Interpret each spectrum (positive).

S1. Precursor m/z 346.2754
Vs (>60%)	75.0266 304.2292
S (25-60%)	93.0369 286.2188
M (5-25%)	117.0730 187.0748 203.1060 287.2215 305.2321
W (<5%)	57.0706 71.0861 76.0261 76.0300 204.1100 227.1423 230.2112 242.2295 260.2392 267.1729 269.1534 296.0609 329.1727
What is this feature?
Ranked ion formulas (unconfirmed): C19H40NO2S+ (score 0.14, explains 69%). Neutral losses: C3H6 to 304.2292. RT = 9.2 min

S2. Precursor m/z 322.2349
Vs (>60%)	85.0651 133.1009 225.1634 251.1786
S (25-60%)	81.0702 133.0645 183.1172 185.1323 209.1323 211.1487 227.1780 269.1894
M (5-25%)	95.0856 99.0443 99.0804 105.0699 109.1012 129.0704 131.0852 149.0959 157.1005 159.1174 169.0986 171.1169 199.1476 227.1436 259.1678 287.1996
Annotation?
Ion formula probably C19H32NO3+. RT = 9.2 min.
Fragment ions: 81.0702 = C6H9+; 85.0651 = C5H9O+; 95.0856 = C7H11+; 99.0443 = C5H7O2+; 99.0804 = C6H11O+; 105.0699 = C8H9+; 109.1012 = C8H13+; 129.0704 = C10H9+; 131.0852 = C10H11+; 133.0645 = C9H9O+; 133.1009 = C10H13+; 149.0959 = C10H13O+; 157.1005 = C12H13+; 159.1174 = C12H15+; 171.1169 = C13H15+; 209.1323 = C16H17+; 211.1487 = C16H19+; 225.1634 = C17H21+; 227.1436 = C16H19O+; 227.1780 = C17H23+; 251.1786 = C19H23+; 259.1678 = C17H23O2+; 269.1894 = C19H25O+; 287.1996 = C19H27O2+

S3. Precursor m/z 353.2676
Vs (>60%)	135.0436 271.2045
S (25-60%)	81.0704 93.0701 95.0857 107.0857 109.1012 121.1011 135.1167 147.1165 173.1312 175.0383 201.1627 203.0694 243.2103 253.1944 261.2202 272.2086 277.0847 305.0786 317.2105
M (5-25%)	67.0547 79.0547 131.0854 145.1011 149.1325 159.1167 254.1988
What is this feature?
Likely the lipid MG 18:3 (C21H36O4, [M+H]+). RT = 9.2 min.
Fragment ions: 67.0547 = C5H7+; 79.0547 = C6H7+; 81.0704 = C6H9+; 93.0701 = C7H9+; 95.0857 = C7H11+; 107.0857 = C8H11+; 109.1012 = C8H13+; 121.1011 = C9H13+; 131.0854 = C10H11+; 135.0436 = C8H7O2+; 135.1167 = C10H15+; 145.1011 = C11H13+; 147.1165 = C11H15+; 149.1325 = C11H17+; 159.1167 = C12H15+; 173.1312 = C13H17+; 243.2103 = C18H27+; 253.1944 = C19H25+; 261.2202 = C18H29O+; 271.2045 = C19H27O+

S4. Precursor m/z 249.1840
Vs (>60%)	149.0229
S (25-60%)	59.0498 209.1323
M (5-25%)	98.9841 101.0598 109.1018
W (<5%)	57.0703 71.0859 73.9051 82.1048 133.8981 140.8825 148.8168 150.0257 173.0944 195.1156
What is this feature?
Ion formula probably C16H25O2+. May be an in-source fragment. Much of the strong signal is not assigned to this ion. RT = 9.3 min

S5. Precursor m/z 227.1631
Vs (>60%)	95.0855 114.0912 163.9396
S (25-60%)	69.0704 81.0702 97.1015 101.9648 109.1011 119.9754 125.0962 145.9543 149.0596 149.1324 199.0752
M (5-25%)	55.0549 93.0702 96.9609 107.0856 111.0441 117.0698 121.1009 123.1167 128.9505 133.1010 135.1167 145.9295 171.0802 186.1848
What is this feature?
Ion formula probably C13H23O3+. RT = 9.3 min.
Fragment ions: 55.0549 = C4H7+; 69.0704 = C5H9+; 81.0702 = C6H9+; 93.0702 = C7H9+; 95.0855 = C7H11+; 97.1015 = C7H13+; 107.0856 = C8H11+; 109.1011 = C8H13+; 111.0441 = C6H7O2+; 117.0698 = C9H9+; 121.1009 = C9H13+; 123.1167 = C9H15+; 125.0962 = C8H13O+; 133.1010 = C10H13+; 135.1167 = C10H15+; 149.1324 = C11H17+

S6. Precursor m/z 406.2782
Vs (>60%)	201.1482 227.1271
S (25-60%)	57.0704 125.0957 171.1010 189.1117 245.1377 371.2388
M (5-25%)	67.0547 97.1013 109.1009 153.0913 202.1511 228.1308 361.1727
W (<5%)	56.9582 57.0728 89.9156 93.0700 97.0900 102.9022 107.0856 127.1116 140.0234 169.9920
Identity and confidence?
Ion formula probably C20H40NO7+. RT = 9.3 min.
Fragment ions: 57.0704 = C4H9+; 67.0547 = C5H7+; 93.0700 = C7H9+; 97.1013 = C7H13+; 107.0856 = C8H11+; 109.1009 = C8H13+; 125.0957 = C8H13O+; 127.1116 = C8H15O+; 153.0913 = C9H13O2+; 171.1010 = C9H15O3+; 189.1117 = C9H17O4+; 201.1482 = C11H21O3+; 245.1377 = C12H21O5+

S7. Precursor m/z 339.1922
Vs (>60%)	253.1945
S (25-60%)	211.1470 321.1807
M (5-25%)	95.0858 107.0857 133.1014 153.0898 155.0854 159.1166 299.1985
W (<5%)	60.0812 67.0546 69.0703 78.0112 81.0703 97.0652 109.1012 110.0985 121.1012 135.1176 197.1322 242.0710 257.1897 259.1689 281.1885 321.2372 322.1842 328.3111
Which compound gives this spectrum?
Ion formula probably C20H28NaO3+. RT = 9.3 min.
Chance of each structure for C20H28O3 [M+Na]+: CC(C)c1ccc2c(c1)C(O)CC1C(C)(C(=O)O)CCCC21C: 11%; none of these: 89%
Fragment ions: 81.0703 = C6H9+; 95.0858 = C7H11+; 107.0857 = C8H11+; 133.1014 = C10H13+; 153.0898 = C9H13O2+; 155.0854 = C12H11+; 159.1166 = C12H15+; 197.1322 = C15H17+; 211.1470 = C16H19+; 253.1945 = C19H25+; 321.1807 = C20H26NaO2+

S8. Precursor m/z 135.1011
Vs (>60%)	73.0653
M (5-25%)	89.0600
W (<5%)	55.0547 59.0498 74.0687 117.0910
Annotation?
[M+H]+ of C6H14O3, probably 2-(2-Ethoxyethoxy)ethanol, CCOCCOCCO. Likely class: Organooxygen compounds. RT = 9.3 min.
Chance of each structure for C6H14O3 [M+H]+: 2-(2-Ethoxyethoxy)ethanol, CCOCCOCCO: 80%; none of these: 20%
Fragment ions: 73.0653 = C4H9O+ (piece *CCOCC); 89.0600 = C4H9O2+

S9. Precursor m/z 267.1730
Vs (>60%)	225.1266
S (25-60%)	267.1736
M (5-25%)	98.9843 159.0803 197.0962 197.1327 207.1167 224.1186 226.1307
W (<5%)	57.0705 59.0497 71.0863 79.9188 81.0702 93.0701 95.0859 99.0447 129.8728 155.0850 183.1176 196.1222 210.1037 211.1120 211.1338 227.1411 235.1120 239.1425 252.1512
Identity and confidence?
Likely formula C19H22O ([M+H]+, ion C19H23O+). RT = 9.3 min.
Fragment ions: 159.0803 = C11H11O+; 197.0962 = C14H13O+; 197.1327 = C15H17+; 207.1167 = C16H15+; 224.1186 = C16H16O+•; 225.1266 = C16H17O+; 267.1736 = C19H23O+ precursor

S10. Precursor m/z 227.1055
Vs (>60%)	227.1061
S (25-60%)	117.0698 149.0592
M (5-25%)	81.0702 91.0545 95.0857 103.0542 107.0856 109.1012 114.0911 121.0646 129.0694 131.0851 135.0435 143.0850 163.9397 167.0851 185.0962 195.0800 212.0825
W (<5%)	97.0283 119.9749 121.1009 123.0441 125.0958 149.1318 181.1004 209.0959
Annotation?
[M+H]+ of C15H14O2; best candidate, uncertain: Pinosylvin methyl ether, COc1cc(O)cc(C=Cc2ccccc2)c1. RT = 9.3 min.
Chance of each structure for C15H14O2 [M+H]+: Pinosylvin methyl ether, COc1cc(O)cc(C=Cc2ccccc2)c1: 51%; none of these: 49%
Fragment ions: 81.0702 = C6H9+; 91.0545 = C7H7+; 95.0857 = C7H11+; 97.0283 = C5H5O2+; 103.0542 = C8H7+; 107.0856 = C8H11+; 117.0698 = C9H9+; 121.0646 = C8H9O+; 123.0441 = C7H7O2+; 129.0694 = C10H9+; 131.0851 = C10H11+; 135.0435 = C8H7O2+; 143.0850 = C11H11+; 149.0592 = C9H9O2+; 167.0851 = C13H11+; 181.1004 = C14H13+; 185.0962 = C13H13O+; 195.0800 = C14H11O+; 209.0959 = C15H13O+; 212.0825 = C14H12O2+•; 227.1061 = C15H15O2+ precursor

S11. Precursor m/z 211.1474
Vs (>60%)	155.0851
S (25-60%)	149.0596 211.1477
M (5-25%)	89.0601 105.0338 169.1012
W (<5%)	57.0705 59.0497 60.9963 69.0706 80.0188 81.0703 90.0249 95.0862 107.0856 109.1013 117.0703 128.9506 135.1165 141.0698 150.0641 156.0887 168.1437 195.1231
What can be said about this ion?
Ion formula probably C16H19+. RT = 9.3 min.
Fragment ions: 155.0851 = C12H11+; 169.1012 = C13H13+; 211.1477 = C16H19+ precursor

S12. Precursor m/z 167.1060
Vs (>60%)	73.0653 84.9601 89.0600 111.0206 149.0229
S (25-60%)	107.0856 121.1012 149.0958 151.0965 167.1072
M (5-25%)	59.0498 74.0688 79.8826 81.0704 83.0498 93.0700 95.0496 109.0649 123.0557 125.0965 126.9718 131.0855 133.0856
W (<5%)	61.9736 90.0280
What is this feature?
Ion formula probably C10H15O2+. RT = 9.3 min

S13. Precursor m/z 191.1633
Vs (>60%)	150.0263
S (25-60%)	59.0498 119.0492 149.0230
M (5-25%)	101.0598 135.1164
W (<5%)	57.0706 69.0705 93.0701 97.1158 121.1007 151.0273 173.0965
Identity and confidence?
Ion formula probably C10H23O3+. Much of the strong signal is not assigned to this ion. RT = 9.4 min

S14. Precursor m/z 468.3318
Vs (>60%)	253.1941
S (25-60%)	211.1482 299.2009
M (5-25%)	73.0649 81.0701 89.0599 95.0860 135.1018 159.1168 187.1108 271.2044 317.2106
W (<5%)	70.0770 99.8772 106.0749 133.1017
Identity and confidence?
Ion formula probably C26H46NO6+. RT = 9.4 min.
Fragment ions: 73.0649 = C4H9O+; 81.0701 = C6H9+; 95.0860 = C7H11+; 133.1017 = C10H13+; 135.1018 = C6H15O3+; 159.1168 = C12H15+; 187.1108 = C13H15O+; 211.1482 = C16H19+; 253.1941 = C19H25+

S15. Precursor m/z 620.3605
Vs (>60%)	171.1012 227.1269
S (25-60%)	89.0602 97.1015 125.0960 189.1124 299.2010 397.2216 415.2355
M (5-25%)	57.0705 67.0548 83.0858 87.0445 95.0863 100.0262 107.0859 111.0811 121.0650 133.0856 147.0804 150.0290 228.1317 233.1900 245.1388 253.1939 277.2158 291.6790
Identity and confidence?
Ion formula probably C30H54NO12+. RT = 9.4 min.
Fragment ions: 57.0705 = C4H9+; 67.0548 = C5H7+; 83.0858 = C6H11+; 87.0445 = C4H7O2+; 89.0602 = C4H9O2+; 95.0863 = C7H11+; 97.1015 = C7H13+; 107.0859 = C8H11+; 111.0811 = C7H11O+; 121.0650 = C8H9O+; 125.0960 = C8H13O+; 133.0856 = C6H13O3+; 147.0804 = C10H11O+; 171.1012 = C9H15O3+; 189.1124 = C9H17O4+; 227.1269 = C12H19O4+; 233.1900 = C16H25O+; 245.1388 = C12H21O5+; 253.1939 = C19H25+; 277.2158 = C18H29O2+; 299.2010 = C20H27O2+; 397.2216 = C21H33O7+

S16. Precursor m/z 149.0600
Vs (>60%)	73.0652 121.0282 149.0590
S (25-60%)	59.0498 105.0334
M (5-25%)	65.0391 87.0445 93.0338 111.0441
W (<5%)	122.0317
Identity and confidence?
Ion formula C9H9O2+; adduct and structure open. May be an in-source fragment. RT = 9.4 min.
Fragment ions: 65.0391 = C5H5+; 93.0338 = C6H5O+; 105.0334 = C7H5O+; 111.0441 = C6H7O2+; 121.0282 = C7H5O2+; 149.0590 = C9H9O2+ precursor

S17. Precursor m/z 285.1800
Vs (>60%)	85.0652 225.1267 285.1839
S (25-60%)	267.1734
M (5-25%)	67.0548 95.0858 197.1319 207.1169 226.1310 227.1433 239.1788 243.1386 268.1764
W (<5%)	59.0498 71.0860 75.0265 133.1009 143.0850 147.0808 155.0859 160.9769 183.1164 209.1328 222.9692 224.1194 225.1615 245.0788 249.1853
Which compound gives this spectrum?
Fragments with one fitting formula: 95.0858 C7H11+, 85.0652 C5H9O+, 67.0548 C5H7+. RT = 9.4 min

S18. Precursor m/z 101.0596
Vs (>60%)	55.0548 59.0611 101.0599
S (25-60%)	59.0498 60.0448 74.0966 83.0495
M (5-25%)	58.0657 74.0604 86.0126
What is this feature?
Ion formula C5H9O2+; adduct and structure open. RT = 9.4 min

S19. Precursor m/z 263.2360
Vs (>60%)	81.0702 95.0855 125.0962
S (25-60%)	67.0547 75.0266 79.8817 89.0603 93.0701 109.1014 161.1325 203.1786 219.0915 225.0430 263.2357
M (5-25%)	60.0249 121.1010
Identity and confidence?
Likely formula C18H30O ([M+H]+, ion C18H31O+). RT = 9.4 min.
Chance of each structure for C18H30O [M+H]+: CC1=CCC2C(C)(CCC3C(C)(C)CCCC32C)O1: 6%; CCCCC1=CCCC2(C)CCC3CC12OC3(C)C: 4%; none of these: 90%
Fragment ions: 67.0547 = C5H7+; 81.0702 = C6H9+; 93.0701 = C7H9+; 95.0855 = C7H11+; 109.1014 = C8H13+; 121.1010 = C9H13+; 125.0962 = C8H13O+; 161.1325 = C12H17+; 203.1786 = C15H23+; 263.2357 = C18H31O+ precursor

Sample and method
Listed for the study as a whole: Bacteria, Fungi
Acquired on: Q Exactive Plus
Preparation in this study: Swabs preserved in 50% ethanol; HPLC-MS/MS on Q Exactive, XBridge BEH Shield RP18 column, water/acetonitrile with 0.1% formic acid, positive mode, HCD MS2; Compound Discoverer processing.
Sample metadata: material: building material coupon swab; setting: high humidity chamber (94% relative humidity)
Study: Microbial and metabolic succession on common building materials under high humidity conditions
Tags: metabolomics, built environment
Accession: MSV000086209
